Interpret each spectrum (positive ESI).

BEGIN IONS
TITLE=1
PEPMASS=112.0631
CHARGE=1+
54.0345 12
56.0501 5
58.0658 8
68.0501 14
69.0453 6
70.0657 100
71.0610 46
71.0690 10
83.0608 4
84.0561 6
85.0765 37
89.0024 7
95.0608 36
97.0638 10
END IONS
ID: Low-mass fragments fit 95.0608 C5H7N2+, 84.0561 C3H6N3+, 71.0610 C3H7N2+, 70.0657 C4H8N+, 69.0453 C3H5N2+, 68.0501 C4H6N+, 58.0658 C3H8N+, 56.0501 C3H6N+, 54.0345 C3H4N+. No confident formula. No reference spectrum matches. RT = 19.4 min

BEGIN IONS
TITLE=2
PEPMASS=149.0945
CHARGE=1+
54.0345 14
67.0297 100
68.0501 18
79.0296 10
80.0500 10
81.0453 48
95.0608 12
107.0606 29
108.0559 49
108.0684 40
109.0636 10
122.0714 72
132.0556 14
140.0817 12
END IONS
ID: Low-mass fragments fit 122.0714 C6H8N3+, 108.0559 C5H6N3+, 107.0606 C6H7N2+, 95.0608 C5H7N2+, 81.0453 C4H5N2+, 80.0500 C5H6N+, 79.0296 C4H3N2+. No confident formula. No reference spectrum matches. RT = 19.4 min

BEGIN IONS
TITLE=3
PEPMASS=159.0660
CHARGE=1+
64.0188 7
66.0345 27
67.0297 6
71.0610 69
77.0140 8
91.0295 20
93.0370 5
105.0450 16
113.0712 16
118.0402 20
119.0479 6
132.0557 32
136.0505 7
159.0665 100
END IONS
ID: C8H7N4+; most likely C8H6N4 as [M+H]+. No structure assigned. RT = 19.4 min.
Peaks:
  m/z 64.0188 C4H2N+
  m/z 66.0345 C4H4N+
  m/z 67.0297 C3H3N2+
  m/z 77.0140 C4HN2+
  m/z 91.0295 C5H3N2+
  m/z 105.0450 C6H5N2+
  m/z 118.0402 C6H4N3+
  m/z 132.0557 C7H6N3+
  m/z 159.0665 C8H7N4+ (precursor)
Candidates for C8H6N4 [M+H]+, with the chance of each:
  5,6-dimethylpyrazine-2,3-dicarbonitrile, Cc1nc(C#N)c(C#N)nc1C (0.06)
  3,6-dimethylpyrazine-2,5-dicarbonitrile, Cc1nc(C#N)c(C)nc1C#N (0.04)
  none of these (0.90)

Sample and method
Source: Arabidopsis thaliana
MS platform: Q Exactive
Run details: setting: ambient light; time: 0 h after wounding; extract: methanol-water (1:1); treatment: wounding; material: leaves; genotype: wild type (Col); method: C18 reverse phase, positive ESI, Q Exactive
Study: Athaliana WT mutant 0-6h positive mode
Accession: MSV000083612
